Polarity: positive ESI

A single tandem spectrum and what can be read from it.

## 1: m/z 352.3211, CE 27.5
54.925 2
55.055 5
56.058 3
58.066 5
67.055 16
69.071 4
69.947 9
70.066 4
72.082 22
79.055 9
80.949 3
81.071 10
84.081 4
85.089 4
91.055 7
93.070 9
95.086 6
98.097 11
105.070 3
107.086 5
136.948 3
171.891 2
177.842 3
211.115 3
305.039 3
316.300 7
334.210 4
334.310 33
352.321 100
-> Likely formula C22H41NO2 ([M+H]+, ion C22H42NO2+).
Structure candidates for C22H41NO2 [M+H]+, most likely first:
  CCCCCC(O)C=CC1CCC(O)C1CCCCCC=CN(C)C, p=9%
  CCCCCC(O)C=CC1C(O)CC2CC(CCCCN(C)C)CC21 (in silico), p=7%
  CCCCCC(O)C=CC1(O)CCCC1CCCCCC=CN(C)C, p=3%
  none of these, p=81%
Peak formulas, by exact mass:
  352.321 C22H42NO2+ precursor
  316.300 C22H38N+ loss of 2 H2O
  107.086 C8H11+
  105.070 C8H9+
  98.097 C6H12N+
  95.086 C7H11+
  93.070 C7H9+
  91.055 C7H7+
  84.081 C5H10N+
  81.071 C6H9+
  79.055 C6H7+
  72.082 C4H10N+
  70.066 C4H8N+
  69.071 C5H9+
  67.055 C5H7+
  58.066 C3H8N+
  55.055 C4H7+
